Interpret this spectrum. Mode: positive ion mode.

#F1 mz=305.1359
strong (>30%): 85.0284 [C4H5O2+]
medium (5-30%): 60.0811 125.0956 [C8H13O+] 145.0494 [C6H9O4+] 305.1347 [precursor]
weak (<5%): 86.0318 103.0387 [C4H7O3+] 227.1265 [C12H19O4+ (C3H3NaO lost)]
Identity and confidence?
Ion formula probably C15H22NaO5+. This scan alone may not settle the call. RT = 3.0 min

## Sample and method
Species: Mus musculus
MS platform: Q Exactive
Preparation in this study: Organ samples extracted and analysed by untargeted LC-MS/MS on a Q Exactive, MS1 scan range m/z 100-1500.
Sample: material: heart; sex: female
Study: ABX 3D Mouse Plates 22-28
Tags: 3DMouse
